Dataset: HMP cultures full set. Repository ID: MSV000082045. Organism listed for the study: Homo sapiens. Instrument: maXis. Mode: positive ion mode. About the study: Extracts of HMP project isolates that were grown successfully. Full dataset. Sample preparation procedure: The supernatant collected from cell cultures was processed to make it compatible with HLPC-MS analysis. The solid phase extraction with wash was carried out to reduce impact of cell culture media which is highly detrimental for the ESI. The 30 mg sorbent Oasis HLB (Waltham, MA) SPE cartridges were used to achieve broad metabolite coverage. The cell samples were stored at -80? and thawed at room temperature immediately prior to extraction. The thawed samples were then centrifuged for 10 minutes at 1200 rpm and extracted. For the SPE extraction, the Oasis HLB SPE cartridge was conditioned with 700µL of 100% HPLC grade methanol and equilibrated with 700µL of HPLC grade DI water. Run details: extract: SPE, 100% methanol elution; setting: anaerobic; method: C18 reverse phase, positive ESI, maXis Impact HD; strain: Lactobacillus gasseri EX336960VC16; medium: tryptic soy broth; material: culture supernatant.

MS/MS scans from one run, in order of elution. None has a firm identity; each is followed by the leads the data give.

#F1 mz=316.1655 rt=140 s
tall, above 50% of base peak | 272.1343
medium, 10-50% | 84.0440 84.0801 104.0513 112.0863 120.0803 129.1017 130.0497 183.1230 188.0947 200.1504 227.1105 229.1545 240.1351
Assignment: Fragments with one fitting formula: 130.0497 C5H8NO3+, 120.0803 C8H10N+, 84.0801 C5H10N+, 84.0440 C4H6NO+. Commonly read as 120.0803 (phenylalanine immonium), 84.0801 (lysine or pipecolate immonium), 84.0440 (glutamate or glutamine fragment), though other structures fit. No formula scored well. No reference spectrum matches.

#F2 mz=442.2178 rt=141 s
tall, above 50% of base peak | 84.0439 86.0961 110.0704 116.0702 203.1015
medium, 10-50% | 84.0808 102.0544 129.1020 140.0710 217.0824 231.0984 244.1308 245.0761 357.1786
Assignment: Fragments with one fitting formula: 140.0710 C7H10NO2+, 116.0702 C5H10NO2+, 102.0544 C4H8NO2+, 86.0961 C5H12N+, 84.0808 C5H10N+, 84.0439 C4H6NO+. Commonly read as 86.0961 (leucine or isoleucine immonium), 84.0808 (lysine or pipecolate immonium), 84.0439 (glutamate or glutamine fragment), though other structures fit. Tentative formulas, best first: C20H32N3O8+ 0.10. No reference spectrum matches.

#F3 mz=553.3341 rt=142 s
tall, above 50% of base peak | 244.1290 [C10H18N3O4+] 553.3345 [C26H45N6O7+ precursor]
medium, 10-50% | 147.0760 [C5H11N2O3+] 183.1490 [C10H19N2O+] 211.1440 [C11H19N2O2+] 245.1175 [C15H17O3+]
short, below 10% | 86.0959 130.0492 [C5H8NO3+] 136.0754 169.1333 [C9H17N2O+] 227.1017 310.2121 [C16H28N3O3+] 343.1971 [C15H27N4O5+] 440.2507
Assignment: [M+H]+ of C26H44N6O7; a weak lead is CC(C)CC(N)C(=O)N1CCCC1C(=O)NC(C(=O)N1CCCC1C(=O)NC(CCC(N)=O)C(=O)O)C(C)C or something close to it.
Structure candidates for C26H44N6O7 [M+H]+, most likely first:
  CC(C)CC(N)C(=O)N1CCCC1C(=O)NC(C(=O)N1CCCC1C(=O)NC(CCC(N)=O)C(=O)O)C(C)C: 0.58
  CCC(C)C(N)C(=O)N1CCCC1C(=O)NC(C(=O)N1CCCC1C(=O)NC(CCC(N)=O)C(=O)O)C(C)C (in silico): 0.05
  other: 0.37

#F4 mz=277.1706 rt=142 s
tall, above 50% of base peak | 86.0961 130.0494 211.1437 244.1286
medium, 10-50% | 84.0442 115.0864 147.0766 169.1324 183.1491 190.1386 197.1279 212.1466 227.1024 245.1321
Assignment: Fragments with one fitting formula: 115.0864 C5H11N2O+, 86.0961 C5H12N+, 84.0442 C4H6NO+. Commonly read as 86.0961 (leucine or isoleucine immonium), 84.0442 (glutamate or glutamine fragment), though other structures fit. No formula scored well. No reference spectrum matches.

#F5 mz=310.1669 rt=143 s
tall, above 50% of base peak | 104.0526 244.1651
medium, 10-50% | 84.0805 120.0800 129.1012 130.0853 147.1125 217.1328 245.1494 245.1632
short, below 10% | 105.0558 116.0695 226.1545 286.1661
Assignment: Fragments with one fitting formula: 120.0800 C8H10N+, 84.0805 C5H10N+. Tentative formulas, best first: C13H28NO5S+ 0.10. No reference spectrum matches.

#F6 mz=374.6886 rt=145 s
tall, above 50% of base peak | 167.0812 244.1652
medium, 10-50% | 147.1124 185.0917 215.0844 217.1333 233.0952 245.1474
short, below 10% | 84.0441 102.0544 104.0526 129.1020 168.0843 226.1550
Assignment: Fragments with one fitting formula: 102.0544 C4H8NO2+, 84.0441 C4H6NO+. No formula scored well. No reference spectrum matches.

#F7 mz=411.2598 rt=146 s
tall, above 50% of base peak | 215.1390 [C10H19N2O3+ (loss of C10H16N2O2)] 298.1763
medium, 10-50% | 139.1231 [C8H15N2+] 153.1022 [C8H13N2O+] 169.1333 [C9H17N2O+] 195.1120 [C10H15N2O2+] 197.1281 [C10H17N2O2+] 411.2602 [C20H35N4O5+ precursor]
short, below 10% | 112.1124 [C7H14N+] 167.1185 [C9H15N2O+] 181.0964 [C9H13N2O2+] 216.1423 244.1658 [C11H22N3O3+ (loss of C9H13NO2)] 299.1783
Assignment: C20H35N4O5+; most likely C20H34N4O5 as [M+H]+. No structure assigned.

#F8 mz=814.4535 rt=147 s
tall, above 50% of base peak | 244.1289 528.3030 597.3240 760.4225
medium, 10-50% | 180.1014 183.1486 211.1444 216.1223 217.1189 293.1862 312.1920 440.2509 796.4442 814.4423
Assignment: Mass differences fit H2O to 796.4442, 3 H2O to 760.4225. No formula scored well. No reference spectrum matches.

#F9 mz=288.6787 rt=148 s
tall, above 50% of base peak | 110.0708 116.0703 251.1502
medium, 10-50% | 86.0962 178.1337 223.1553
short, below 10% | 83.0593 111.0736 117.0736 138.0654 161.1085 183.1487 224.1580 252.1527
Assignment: Fragments with one fitting formula: 86.0962 C5H12N+. Commonly read as 86.0962 (leucine or isoleucine immonium), though other structures fit. No formula scored well. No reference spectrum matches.

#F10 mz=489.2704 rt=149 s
tall, above 50% of base peak | 136.0753 [C8H10NO+] 211.1437 [C11H19N2O2+] 374.2073 [C20H28N3O4+ (loss of C5H9NO2)] 489.2708 [C25H37N4O6+ precursor]
medium, 10-50% | 86.0960 [C5H12N+] 116.0700 [C5H10NO2+] 183.1486 [C10H19N2O+] 233.1288 [C13H17N2O2+] 261.1237 [C14H17N2O3+] 279.1337 [C14H19N2O4+] 376.1869
short, below 10% | 212.1460 263.1381 [C14H19N2O3+] 375.2106
Assignment: [M+H]+ of C25H36N4O6; a weak lead is CC(C)CC(N)C(=O)N1CCCC1C(=O)NC(Cc1ccc(O)cc1)C(=O)N1CCCC1C(=O)O or something close to it. Likely class: Polypeptides.
Structure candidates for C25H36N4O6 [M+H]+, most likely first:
  CC(C)CC(N)C(=O)N1CCCC1C(=O)NC(Cc1ccc(O)cc1)C(=O)N1CCCC1C(=O)O: 0.34
  CCC(C)C(N)C(=O)N1CCCC1C(=O)NC(Cc1ccc(O)cc1)C(=O)N1CCCC1C(=O)O (in silico): 0.06
  other: 0.60

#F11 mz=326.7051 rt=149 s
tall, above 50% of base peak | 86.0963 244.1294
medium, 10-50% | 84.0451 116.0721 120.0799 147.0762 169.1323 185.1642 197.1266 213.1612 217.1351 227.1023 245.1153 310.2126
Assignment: Fragments with one fitting formula: 120.0799 C8H10N+, 86.0963 C5H12N+, 84.0451 C4H6NO+. Commonly read as 120.0799 (phenylalanine immonium), 86.0963 (leucine or isoleucine immonium), though other structures fit. No formula scored well. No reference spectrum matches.

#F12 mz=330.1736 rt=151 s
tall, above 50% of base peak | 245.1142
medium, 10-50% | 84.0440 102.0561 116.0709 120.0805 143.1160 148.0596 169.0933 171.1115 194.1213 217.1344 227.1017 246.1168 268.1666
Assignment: Fragments with one fitting formula: 120.0805 C8H10N+, 116.0709 C5H10NO2+, 84.0440 C4H6NO+. Commonly read as 120.0805 (phenylalanine immonium), 84.0440 (glutamate or glutamine fragment), though other structures fit. No formula scored well. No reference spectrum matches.

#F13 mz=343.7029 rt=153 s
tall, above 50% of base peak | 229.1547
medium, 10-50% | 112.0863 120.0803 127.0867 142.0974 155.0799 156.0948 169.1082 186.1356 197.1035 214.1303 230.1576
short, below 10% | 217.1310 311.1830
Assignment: Fragments with one fitting formula: 127.0867 C6H11N2O+, 120.0803 C8H10N+. No formula scored well. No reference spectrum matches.

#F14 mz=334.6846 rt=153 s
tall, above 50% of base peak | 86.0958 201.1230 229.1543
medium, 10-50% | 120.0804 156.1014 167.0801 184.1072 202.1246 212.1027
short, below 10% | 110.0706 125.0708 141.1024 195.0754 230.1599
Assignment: Fragments with one fitting formula: 120.0804 C8H10N+, 86.0958 C5H12N+. Commonly read as 86.0958 (leucine or isoleucine immonium), though other structures fit. No formula scored well. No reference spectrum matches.

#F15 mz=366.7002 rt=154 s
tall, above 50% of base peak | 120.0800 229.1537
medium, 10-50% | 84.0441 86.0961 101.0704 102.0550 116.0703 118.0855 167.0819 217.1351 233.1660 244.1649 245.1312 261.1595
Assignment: Fragments with one fitting formula: 120.0800 C8H10N+, 118.0855 C5H12NO2+, 116.0703 C5H10NO2+, 102.0550 C4H8NO2+, 101.0704 C4H9N2O+, 86.0961 C5H12N+, 84.0441 C4H6NO+. Commonly read as 120.0800 (phenylalanine immonium), 86.0961 (leucine or isoleucine immonium), 84.0441 (glutamate or glutamine fragment), though other structures fit. No formula scored well. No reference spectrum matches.

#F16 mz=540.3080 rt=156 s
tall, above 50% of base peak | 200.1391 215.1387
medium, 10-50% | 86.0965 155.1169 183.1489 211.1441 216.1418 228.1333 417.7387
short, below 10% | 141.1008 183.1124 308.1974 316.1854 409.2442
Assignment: Fragments with one fitting formula: 86.0965 C5H12N+. Commonly read as 86.0965 (leucine or isoleucine immonium), though other structures fit. No formula scored well. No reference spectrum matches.

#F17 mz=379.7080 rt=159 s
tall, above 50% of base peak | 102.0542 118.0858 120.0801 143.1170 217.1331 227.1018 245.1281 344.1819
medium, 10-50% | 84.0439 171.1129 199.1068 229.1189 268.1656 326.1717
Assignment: Fragments with one fitting formula: 120.0801 C8H10N+, 118.0858 C5H12NO2+, 102.0542 C4H8NO2+, 84.0439 C4H6NO+. Commonly read as 120.0801 (phenylalanine immonium), 84.0439 (glutamate or glutamine fragment), though other structures fit. No formula scored well. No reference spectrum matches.

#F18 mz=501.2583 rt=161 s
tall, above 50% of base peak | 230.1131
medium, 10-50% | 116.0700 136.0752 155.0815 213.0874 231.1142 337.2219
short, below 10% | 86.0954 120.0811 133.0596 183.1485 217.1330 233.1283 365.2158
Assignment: Fragments with one fitting formula: 120.0811 C8H10N+, 116.0700 C5H10NO2+, 86.0954 C5H12N+. Tentative formulas, best first: C27H37N2O7+ 0.11. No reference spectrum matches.

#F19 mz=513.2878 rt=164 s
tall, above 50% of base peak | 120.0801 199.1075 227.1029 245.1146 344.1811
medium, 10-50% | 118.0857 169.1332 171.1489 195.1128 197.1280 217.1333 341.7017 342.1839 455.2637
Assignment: Fragments with one fitting formula: 120.0801 C8H10N+, 118.0857 C5H12NO2+. Commonly read as 120.0801 (phenylalanine immonium), though other structures fit. No formula scored well. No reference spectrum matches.

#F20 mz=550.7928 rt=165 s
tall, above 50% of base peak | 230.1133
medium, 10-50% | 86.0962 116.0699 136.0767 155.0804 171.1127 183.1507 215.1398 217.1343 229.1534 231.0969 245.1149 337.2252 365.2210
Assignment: Fragments with one fitting formula: 116.0699 C5H10NO2+, 86.0962 C5H12N+. Commonly read as 86.0962 (leucine or isoleucine immonium), though other structures fit. No formula scored well. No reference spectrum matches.

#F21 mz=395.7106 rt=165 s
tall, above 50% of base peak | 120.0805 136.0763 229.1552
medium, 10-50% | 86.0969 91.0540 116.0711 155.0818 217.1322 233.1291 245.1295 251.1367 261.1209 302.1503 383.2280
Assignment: Fragments with one fitting formula: 136.0763 C8H10NO+, 120.0805 C8H10N+, 116.0711 C5H10NO2+, 91.0540 C7H7+, 86.0969 C5H12N+. Commonly read as 136.0763 (tyrosine immonium), 120.0805 (phenylalanine immonium), 91.0540 (benzyl or tropylium), though other structures fit. No formula scored well. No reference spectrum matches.

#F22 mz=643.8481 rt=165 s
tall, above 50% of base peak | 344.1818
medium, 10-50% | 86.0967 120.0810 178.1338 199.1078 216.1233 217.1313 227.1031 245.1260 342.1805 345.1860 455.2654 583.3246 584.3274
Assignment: Fragments with one fitting formula: 120.0810 C8H10N+, 86.0967 C5H12N+. Commonly read as 120.0810 (phenylalanine immonium), 86.0967 (leucine or isoleucine immonium), though other structures fit. No formula scored well. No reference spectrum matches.

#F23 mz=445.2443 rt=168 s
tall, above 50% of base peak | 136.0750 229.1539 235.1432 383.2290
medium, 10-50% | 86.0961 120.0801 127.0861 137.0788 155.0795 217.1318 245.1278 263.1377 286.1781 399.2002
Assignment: Mass differences fit C2H6O to 399.2002. Fragments with one fitting formula: 120.0801 C8H10N+, 86.0961 C5H12N+. No formula scored well. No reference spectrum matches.

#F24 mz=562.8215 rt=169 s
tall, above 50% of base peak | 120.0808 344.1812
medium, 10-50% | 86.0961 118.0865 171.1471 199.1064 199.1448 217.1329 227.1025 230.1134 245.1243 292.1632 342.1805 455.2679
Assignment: Fragments with one fitting formula: 120.0808 C8H10N+, 118.0865 C5H12NO2+, 86.0961 C5H12N+. Commonly read as 120.0808 (phenylalanine immonium), 86.0961 (leucine or isoleucine immonium), though other structures fit. No formula scored well. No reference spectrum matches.

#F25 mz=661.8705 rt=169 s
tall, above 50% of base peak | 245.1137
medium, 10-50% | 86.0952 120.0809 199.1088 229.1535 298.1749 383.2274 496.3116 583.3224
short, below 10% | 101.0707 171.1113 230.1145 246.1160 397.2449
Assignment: Fragments with one fitting formula: 120.0809 C8H10N+, 101.0707 C4H9N2O+, 86.0952 C5H12N+. No formula scored well. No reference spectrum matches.

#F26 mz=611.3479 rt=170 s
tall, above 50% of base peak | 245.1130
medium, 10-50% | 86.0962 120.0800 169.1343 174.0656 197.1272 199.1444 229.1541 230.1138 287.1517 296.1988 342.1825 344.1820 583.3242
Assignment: Fragments with one fitting formula: 120.0800 C8H10N+, 86.0962 C5H12N+. Commonly read as 120.0800 (phenylalanine immonium), 86.0962 (leucine or isoleucine immonium), though other structures fit. No formula scored well. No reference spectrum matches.

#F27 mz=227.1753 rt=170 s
tall, above 50% of base peak | 227.1734 [C12H23N2O2+ precursor]
medium, 10-50% | 86.0966 [C5H12N+ (loss of C7H11NO2)] 182.1569 199.1800 [C11H23N2O+ (loss of CO)]
short, below 10% | 98.0966 [C6H12N+ (loss of C6H11NO2)] 114.0914 [C6H12NO+ (loss of C6H11NO)] 134.1019 154.1585 [C10H20N+ (loss of C2H3NO2)] 158.1023 162.9088 181.0962 183.0944 183.1598 219.0701
Assignment: C12H23N2O2+; most likely C12H22N2O2 as [M+H]+. No structure assigned. Likely class: Carboxylic acids and derivatives. A better scan would help confirm this.
Structure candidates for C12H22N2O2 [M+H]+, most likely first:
  Cyclo(L-leucyl-leucyl), CC(C)CC1NC(=O)C(CC(C)C)NC1=O: 0.30
  Cyclo-(Leu-Ile), CCC(C)C1N=C(O)C(CC(C)C)N=C1O: 0.09
  cyclo(L-isoleucyl-isoleucyl), CCC(C)C1NC(=O)C(C(C)CC)NC1=O: 0.05
  other: 0.56

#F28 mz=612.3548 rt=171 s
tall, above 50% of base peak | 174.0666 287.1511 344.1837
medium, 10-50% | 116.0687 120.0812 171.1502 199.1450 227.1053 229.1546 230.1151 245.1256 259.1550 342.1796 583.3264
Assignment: Fragments with one fitting formula: 120.0812 C8H10N+. Commonly read as 120.0812 (phenylalanine immonium), though other structures fit. No formula scored well. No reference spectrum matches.

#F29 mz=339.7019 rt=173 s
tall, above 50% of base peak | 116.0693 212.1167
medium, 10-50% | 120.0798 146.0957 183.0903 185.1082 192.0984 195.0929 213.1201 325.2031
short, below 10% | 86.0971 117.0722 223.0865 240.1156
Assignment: Fragments with one fitting formula: 116.0693 C5H10NO2+, 86.0971 C5H12N+. No formula scored well. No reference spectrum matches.
